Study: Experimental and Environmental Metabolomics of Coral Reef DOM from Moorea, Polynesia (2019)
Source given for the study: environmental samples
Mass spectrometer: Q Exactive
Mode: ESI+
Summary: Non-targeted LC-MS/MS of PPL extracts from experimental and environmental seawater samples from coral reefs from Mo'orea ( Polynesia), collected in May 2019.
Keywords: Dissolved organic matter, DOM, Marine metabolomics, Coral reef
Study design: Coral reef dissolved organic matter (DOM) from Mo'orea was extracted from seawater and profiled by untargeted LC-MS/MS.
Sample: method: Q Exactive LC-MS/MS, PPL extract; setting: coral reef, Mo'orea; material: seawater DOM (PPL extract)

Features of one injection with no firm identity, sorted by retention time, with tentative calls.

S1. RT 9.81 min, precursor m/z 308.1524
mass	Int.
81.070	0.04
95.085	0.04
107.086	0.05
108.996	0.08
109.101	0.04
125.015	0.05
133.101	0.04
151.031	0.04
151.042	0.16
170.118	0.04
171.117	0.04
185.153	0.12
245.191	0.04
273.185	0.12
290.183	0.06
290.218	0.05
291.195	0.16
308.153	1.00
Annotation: Fragments with one fitting formula: 171.117 C13H15+, 170.118 C9H16NO2+, 133.101 C10H13+, 109.101 C8H13+, 107.086 C8H11+, 95.085 C7H11+, 81.070 C6H9+.

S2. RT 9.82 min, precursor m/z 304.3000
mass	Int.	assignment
91.054	0.46	C7H7+
212.237	0.27	C14H30N+
304.300	1.00	C21H38N+ (precursor)
Annotation: [M]+ of C21H38N: Benzododecinium, CCCCCCCCCCCC[N+](C)(C)Cc1ccccc1, or an isomer much like it. Class: Benzene and substituted derivatives. Estimated probability 0.97.
Candidates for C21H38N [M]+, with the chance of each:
  Benzododecinium, CCCCCCCCCCCC[N+](C)(C)Cc1ccccc1, p=0.97
  something else, p=0.03

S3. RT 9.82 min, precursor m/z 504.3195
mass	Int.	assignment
85.101	0.16	C6H13+
89.060	0.97	C4H9O2+
95.086	0.03
97.101	0.04	C7H13+
107.086	0.02
111.117	0.03
117.091	0.02
119.086	0.02
133.086	0.58	C6H13O3+
135.081	0.03
145.101	0.02
151.097	0.05	C6H15O4+
177.112	0.11	C8H17O4+
195.123	0.03
239.149	0.26	C10H23O6+
257.248	0.08	C16H33O2+
301.274	0.04
407.337	1.00	C22H47O6+
Annotation: Likely C12-alkyl-5-ethoxy-sulfate, CCCCCCCCCCCCOCCOCCOCCOCCOCCOS(=O)(=O)O or a close isomer (C22H46O9S, [M+NH4]+). Class: Organic sulfuric acids and derivatives. Estimated probability 0.74.
Candidates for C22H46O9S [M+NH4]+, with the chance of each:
  C12-alkyl-5-ethoxy-sulfate, CCCCCCCCCCCCOCCOCCOCCOCCOCCOS(=O)(=O)O, p=0.74
  something else, p=0.26

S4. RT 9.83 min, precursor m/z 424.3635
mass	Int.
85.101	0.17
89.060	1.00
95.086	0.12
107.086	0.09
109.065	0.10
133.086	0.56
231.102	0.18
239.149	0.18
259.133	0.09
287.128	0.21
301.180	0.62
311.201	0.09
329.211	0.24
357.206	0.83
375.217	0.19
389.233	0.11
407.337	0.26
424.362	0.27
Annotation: Ion formula C22H50NO6+; adduct and structure open. This scan alone may not settle the call.

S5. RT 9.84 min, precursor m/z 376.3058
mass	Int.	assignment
83.086	0.14	C6H11+
89.060	0.12
93.070	0.12	C7H9+
95.086	0.20	C7H11+
97.065	0.05	C6H9O+
107.086	0.27	C8H11+
109.101	0.14	C8H13+
119.086	0.08	C9H11+
121.101	0.24	C9H13+
125.096	0.06	C8H13O+
133.086	0.05
135.117	1.00	C10H15+
149.133	0.12	C11H17+
151.097	0.20	C6H15O4+
153.128	0.10	C10H17O+
191.179	0.29	C14H23+
209.190	0.05
212.201	0.09	C13H26NO+
Annotation: Likely formula C20H38O5 ([M+NH4]+, ion C20H42NO5+). Estimated probability 0.89.

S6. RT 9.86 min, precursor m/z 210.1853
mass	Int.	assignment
83.086	0.18	C6H11+
128.107	0.68	C7H14NO+
210.185	1.00	C13H24NO+ (precursor)
Annotation: Likely formula C13H23NO ([M+H]+, ion C13H24NO+). Estimated probability 0.97.
Candidates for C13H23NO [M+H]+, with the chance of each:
  N,N-dicyclohexylformamide, O=CN(C1CCCCC1)C1CCCCC1, p=0.40
  N-cyclohexylcyclohexanecarboxamide, O=C(NC1CCCCC1)C1CCCCC1, p=0.07
  something else, p=0.53

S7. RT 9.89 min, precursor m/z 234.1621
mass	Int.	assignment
81.070	0.16	C6H9+
83.086	0.30	C6H11+
86.060	0.07	C4H8NO+
93.070	0.10	C7H9+
95.085	0.13	C7H11+
97.065	0.11	C6H9O+
97.101	0.24	C7H13+
100.076	0.14	C5H10NO+
107.086	0.13	C8H11+
111.081	0.12	C7H11O+
114.091	0.09	C6H12NO+
121.101	0.15	C9H13+
125.096	0.09	C8H13O+
163.148	0.41
181.159	0.19
198.185	0.22	C12H24NO+
216.147	0.09
234.161	1.00	C12H25ClNO+ (precursor)
Annotation: Best ion formula, uncertain: C12H25ClNO+. Estimated probability 0.79.

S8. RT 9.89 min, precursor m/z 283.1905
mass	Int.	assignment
81.070	0.51	C6H9+
83.086	0.34	C6H11+
85.065	0.37	C5H9O+
88.022	0.44
93.070	0.39	C7H9+
95.086	0.67	C7H11+
107.086	0.47	C8H11+
109.101	0.54	C8H13+
113.060	0.94	C6H9O2+
116.053	1.00
118.049	0.49
121.101	0.34	C9H13+
133.101	0.28	C10H13+
135.117	0.88	C10H15+
150.021	0.29
153.128	0.78	C10H17O+
265.181	0.36	C16H25O3+
283.193	0.32	C16H27O4+ (precursor)
Annotation: Ion formula C16H27O4+; adduct and structure open. Estimated probability 1.00.

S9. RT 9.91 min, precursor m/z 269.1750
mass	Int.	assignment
81.070	0.08	C6H9+
92.050	0.08
95.086	0.15	C7H11+
107.086	0.09	C8H11+
109.101	0.26	C8H13+
135.081	0.14	C9H11O+
137.096	0.10	C9H13O+
139.075	0.13	C8H11O2+
149.133	0.17	C11H17+
151.148	0.12	C11H19+
167.143	0.09	C11H19O+
174.022	0.25
187.054	0.16
191.143	0.09	C13H19O+
193.159	0.09	C13H21O+
195.138	1.00	C12H19O2+
237.149	0.08	C14H21O3+
252.097	0.43
Annotation: Likely formula C15H24O4 ([M+H]+, ion C15H25O4+). Estimated probability 0.76.

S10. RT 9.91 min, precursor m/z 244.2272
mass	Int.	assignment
81.070	0.11	C6H9+
83.086	0.10	C6H11+
85.101	0.15	C6H13+
95.086	0.35	C7H11+
109.101	0.25	C8H13+
121.101	0.06	C9H13+
123.117	0.12	C9H15+
135.117	0.05
149.133	0.05	C11H17+
151.148	0.08	C11H19+
183.175	0.10	C12H23O+
187.099	0.06
191.180	0.12	C14H23+
202.086	0.14
226.217	0.24	C14H28NO+
227.201	1.00	C14H27O2+
229.146	0.05
244.227	0.74	C14H30NO2+ (precursor)
Annotation: Tentatively N-(3-hydroxypropyl)undecanamide, CCCCCCCCCCC(=O)NCCCO or a related isomer (C14H29NO2, [M+H]+). Estimated probability 0.52.
Candidates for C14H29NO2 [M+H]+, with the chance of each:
  N-lauroylethanolamine, CCCCCCCCCCCC(=O)NCCO, p=0.30
  N-(3-hydroxypropyl)undecanamide, CCCCCCCCCCC(=O)NCCCO, p=0.11
  2-aminoethyl dodecanoate, CCCCCCCCCCCC(=O)OCCN, p=0.05
  something else, p=0.54

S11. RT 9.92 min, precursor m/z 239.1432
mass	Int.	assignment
81.070	0.07	C6H9+
95.086	0.14	C7H11+
107.086	0.07	C8H11+
109.101	0.10	C8H13+
121.101	0.09	C9H13+
123.080	0.06	C8H11O+
127.075	0.12
133.101	0.07	C10H13+
135.117	0.07	C10H15+
147.117	0.08	C11H15+
151.112	0.12	C10H15O+
161.133	0.07
165.128	0.15
203.180	0.08
207.138	0.07
221.153	0.07
221.190	0.11
239.143	1.00	C17H19O+ (precursor)
Annotation: Best ion formula, uncertain: C17H19O+. Estimated probability 0.75.

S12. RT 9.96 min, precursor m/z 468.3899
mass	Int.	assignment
81.070	0.03
83.086	0.03
85.101	0.16	C6H13+
87.044	0.03
89.060	1.00
95.086	0.03
97.101	0.06	C7H13+
107.086	0.03
111.117	0.03
117.091	0.03
133.086	0.49
177.112	0.13
239.149	0.03
257.248	0.08	C16H33O2+
283.175	0.11	C12H27O7+
301.274	0.03
451.363	0.21	C24H51O7+
468.386	0.08	C24H54NO7+ (precursor)
Annotation: Likely formula C24H50O7 ([M+NH4]+, ion C24H54NO7+). Estimated probability 0.80.
Candidates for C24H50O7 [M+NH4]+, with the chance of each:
  Hexaethylene glycol monododecyl ether, CCCCCCCCCCCCOCCOCCOCCOCCOCCOCCO, p=0.38
  CCCCCCCCCCC(C)OCCOCCOCCOCCOCCOCCO (in silico), p=0.05
  something else, p=0.57

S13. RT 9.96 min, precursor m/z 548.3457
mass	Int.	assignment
83.086	0.02
85.101	0.16	C6H13+
87.044	0.03
89.060	1.00	C4H9O2+
97.101	0.04	C7H13+
111.117	0.03
117.091	0.03
133.086	0.55	C6H13O3+
177.112	0.16	C8H17O4+
195.122	0.02
213.221	0.02
221.138	0.02
239.148	0.02
257.248	0.11	C16H33O2+
283.175	0.16	C12H27O7+
301.274	0.05	C18H37O3+
451.363	0.69	C24H51O7+
468.390	0.07
Annotation: Tentatively CCCCCCCCCCCCOCCOCCOCCOCCOCCOCCOS(=O)(=O)O or a related isomer (C24H50O10S, [M+NH4]+). Estimated probability 0.70.
Candidates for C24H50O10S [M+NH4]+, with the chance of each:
  CCCCCCCCCCCCOCCOCCOCCOCCOCCOCCOS(=O)(=O)O, p=0.70
  something else, p=0.30

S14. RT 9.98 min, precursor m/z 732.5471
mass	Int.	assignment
81.070	0.05	C6H9+
93.070	0.03
95.049	0.03
95.086	0.05	C7H11+
97.065	0.06	C6H9O+
99.080	0.10	C6H11O+
101.096	0.04	C6H13O+
109.101	0.03
115.075	0.30	C6H11O2+
117.091	1.00	C6H13O2+
121.065	0.03
131.086	0.03
157.123	0.03
159.138	0.03
163.112	0.03
175.133	0.41	C9H19O3+
233.175	0.17	C12H25O4+
291.218	0.03
Annotation: Tentatively PPG (12), CC(O)COC(C)COC(C)COC(C)COC(C)COC(C)COC(C)COC(C)COC(C)COC(C)COC(C)COC(C)CO (C36H74O13, [M+NH4]+). Estimated probability 0.67.
Candidates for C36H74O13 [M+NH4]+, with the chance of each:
  PPG (12), CC(O)COC(C)COC(C)COC(C)COC(C)COC(C)COC(C)COC(C)COC(C)COC(C)COC(C)COC(C)CO, p=0.67
  OCCCOCCCOCCCOCCCOCCCOCCCOCCCOCCCOCCCOCCCOCCCOCCCO, p=0.05
  something else, p=0.28

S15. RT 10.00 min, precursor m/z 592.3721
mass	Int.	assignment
83.086	0.02
85.101	0.16	C6H13+
87.044	0.04
89.060	1.00	C4H9O2+
97.101	0.04	C7H13+
111.117	0.03
117.091	0.05	C6H13O2+
133.086	0.57	C6H13O3+
177.112	0.17	C8H17O4+
213.221	0.02
221.138	0.03
239.149	0.02
257.248	0.11	C16H33O2+
283.175	0.03
301.274	0.08	C18H37O3+
327.202	0.11	C14H31O8+
495.390	0.51	C26H55O8+
512.416	0.13
Annotation: Tentatively CCCCCCCCCCCCOCCOCCOCCOCCOCCOCCOCCOS(=O)(=O)O or a related isomer (C26H54O11S, [M+NH4]+). Class: Organic sulfuric acids and derivatives. Estimated probability 0.57.
Candidates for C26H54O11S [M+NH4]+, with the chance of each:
  CCCCCCCCCCCCOCCOCCOCCOCCOCCOCCOCCOS(=O)(=O)O, p=0.57
  something else, p=0.43

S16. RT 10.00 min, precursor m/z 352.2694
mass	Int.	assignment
81.070	0.10	C6H9+
95.086	0.20	C7H11+
107.086	0.10	C8H11+
119.086	0.10	C9H11+
133.101	0.08	C10H13+
147.117	0.17	C11H15+
161.133	0.09	C12H17+
179.143	0.10	C12H19O+
189.128	0.19	C13H17O+
207.138	0.41
224.165	0.15
239.164	1.00	C14H23O3+
257.190	0.09
261.185	0.17
289.216	0.10
299.200	0.11
317.211	0.24
335.222	0.23
Annotation: Best ion formula, uncertain: C17H38NO6+. Another ion of the same compound would help confirm this. Estimated probability 0.69.

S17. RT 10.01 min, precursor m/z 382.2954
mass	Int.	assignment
81.070	0.16	C6H9+
89.060	1.00
93.070	0.15	C7H9+
95.086	0.17	C7H11+
107.086	0.17	C8H11+
109.101	0.25	C8H13+
119.086	0.15	C9H11+
121.101	0.16	C9H13+
133.086	0.17
149.023	0.17	C8H5O3+
171.138	0.18	C10H19O2+
219.066	0.68
233.154	0.20
245.154	0.16
261.186	0.17
263.165	0.27
319.228	0.30	C20H31O3+
347.259	0.36	C22H35O3+
Annotation: Likely formula C22H36O4 ([M+NH4]+, ion C22H40NO4+). Estimated probability 0.90.

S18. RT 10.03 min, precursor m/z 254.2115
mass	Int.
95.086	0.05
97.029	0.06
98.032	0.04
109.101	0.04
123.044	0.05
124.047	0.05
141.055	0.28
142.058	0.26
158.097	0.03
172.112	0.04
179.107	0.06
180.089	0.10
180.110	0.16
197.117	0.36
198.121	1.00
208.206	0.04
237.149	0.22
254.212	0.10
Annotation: Ion formula C15H28NO2+; adduct and structure open. This scan alone may not settle the call. Much of the strong signal is not assigned to this ion.

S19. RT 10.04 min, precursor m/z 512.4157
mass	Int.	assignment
85.101	0.18	C6H13+
87.044	0.04	C4H7O2+
89.060	1.00	C4H9O2+
93.070	0.03
97.101	0.05	C7H13+
107.086	0.03
109.102	0.03
111.117	0.04
117.091	0.06	C6H13O2+
133.086	0.57	C6H13O3+
177.112	0.16	C8H17O4+
221.137	0.04
239.149	0.03
257.248	0.07	C16H33O2+
283.175	0.03
301.274	0.04
327.202	0.08	C14H31O8+
495.390	0.15	C26H55O8+
Annotation: Tentatively Dodecylheptaglycol, CCCCCCCCCCCCOCCOCCOCCOCCOCCOCCOCCO or a related isomer (C26H54O8, [M+NH4]+). Estimated probability 0.70.
Candidates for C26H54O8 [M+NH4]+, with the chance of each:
  Dodecylheptaglycol, CCCCCCCCCCCCOCCOCCOCCOCCOCCOCCOCCO, p=0.70
  something else, p=0.30

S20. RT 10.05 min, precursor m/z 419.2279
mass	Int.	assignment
111.008	0.02
115.075	1.00	C6H11O2+
129.018	0.46	C5H5O4+
139.003	0.12
157.013	0.25	C6H5O5+
185.081	0.18	C9H13O4+
213.076	0.02
217.035	0.04
259.154	0.02
341.196	0.02
Annotation: Tentatively CCCCOC(=O)COC(=O)CC(O)(CC(=O)OCCCC)C(=O)OCCCC or a related isomer (C20H34O9, [M+H]+). Estimated probability 0.51.

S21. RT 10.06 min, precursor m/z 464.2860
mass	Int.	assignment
81.070	0.12	C6H9+
88.022	0.14
93.070	0.09	C7H9+
95.086	0.16	C7H11+
105.070	0.08	C8H9+
107.086	0.13	C8H11+
109.101	0.20	C8H13+
115.075	1.00	C6H11O2+
116.053	0.14
119.086	0.11	C9H11+
121.101	0.10	C9H13+
129.018	0.26	C5H5O4+
133.101	0.13	C10H13+
145.101	0.10	C11H13+
157.013	0.18	C6H5O5+
185.081	0.16	C9H13O4+
271.153	0.10
383.244	0.29	C21H35O6+
Annotation: Best ion formula, uncertain: C22H42NO9+. Estimated probability 0.64.

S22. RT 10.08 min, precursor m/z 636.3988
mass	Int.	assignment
83.086	0.02
85.101	0.15	C6H13+
87.044	0.05	C4H7O2+
89.060	1.00	C4H9O2+
97.101	0.05	C7H13+
99.117	0.02
111.117	0.03
117.091	0.07	C6H13O2+
133.086	0.56	C6H13O3+
177.112	0.17	C8H17O4+
213.221	0.02
221.138	0.03
257.248	0.11	C16H33O2+
283.176	0.03
301.274	0.07	C18H37O3+
371.228	0.07	C16H35O9+
539.415	0.38	C28H59O9+
556.442	0.18
Annotation: Likely CCCCCCCCCCCCOCCOCCOCCOCCOCCOCCOCCOCCOS(=O)(=O)O or a close isomer (C28H58O12S, [M+NH4]+). Class: Organic sulfuric acids and derivatives. Estimated probability 0.72.
Candidates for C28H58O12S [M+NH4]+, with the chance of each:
  CCCCCCCCCCCCOCCOCCOCCOCCOCCOCCOCCOCCOS(=O)(=O)O, p=0.72
  something else, p=0.28

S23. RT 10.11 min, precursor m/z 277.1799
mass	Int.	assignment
81.070	0.02
85.101	0.21	C6H13+
89.060	1.00
93.070	0.02
95.086	0.03
107.070	0.05	C4H11O3+
107.086	0.03
109.101	0.02
119.086	0.03
133.086	0.20
137.060	0.03
147.117	0.02
151.097	0.29
161.133	0.02
189.074	0.04
203.089	0.03
259.169	0.03
259.205	0.03
Annotation: Likely formula C17H24O3 ([M+H]+, ion C17H25O3+). Estimated probability 0.79.

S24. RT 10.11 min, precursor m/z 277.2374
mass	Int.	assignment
81.070	0.04
85.101	0.22	C6H13+ (piece *CCCCCC)
89.060	1.00
95.086	0.04	C7H11+
107.070	0.04
107.086	0.05	C8H11+
109.101	0.04
119.086	0.04
121.101	0.04
133.086	0.21
133.101	0.04	C10H13+
151.097	0.30	C6H15O4+ (piece *OCCOCCOCCO)
161.133	0.05	C12H17+
189.074	0.05
203.087	0.04
217.159	0.04
259.166	0.05
259.201	0.04
Annotation: [M+H]+ of C15H32O4, probably 2-[2-(2-nonoxyethoxy)ethoxy]ethanol, CCCCCCCCCOCCOCCOCCO. Estimated probability 0.70.
Candidates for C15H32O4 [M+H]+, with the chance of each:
  2-[2-(2-nonoxyethoxy)ethoxy]ethanol, CCCCCCCCCOCCOCCOCCO, p=0.70
  2-[2-[2-(2-methyloctoxy)ethoxy]ethoxy]ethanol, CCCCCCC(C)COCCOCCOCCO, p=0.03
  something else, p=0.27

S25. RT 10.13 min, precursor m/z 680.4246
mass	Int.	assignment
83.086	0.02
85.101	0.15	C6H13+
87.044	0.06	C4H7O2+
89.060	1.00	C4H9O2+
97.101	0.04	C7H13+
99.117	0.02
111.117	0.03
117.091	0.08	C6H13O2+
133.086	0.53	C6H13O3+
177.112	0.17	C8H17O4+
213.221	0.02
221.138	0.03
257.248	0.08	C16H33O2+
283.175	0.02
301.274	0.06	C18H37O3+
415.254	0.04	C18H39O10+
583.442	0.23	C30H63O10+
600.469	0.18
Annotation: Tentatively CCCCCCCCCCCCOCCOCCOCCOCCOCCOCCOCCOCCOCCOS(=O)(=O)O or a related isomer (C30H62O13S, [M+NH4]+). Estimated probability 0.54.
Candidates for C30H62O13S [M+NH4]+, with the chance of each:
  CCCCCCCCCCCCOCCOCCOCCOCCOCCOCCOCCOCCOCCOS(=O)(=O)O, p=0.54
  something else, p=0.46
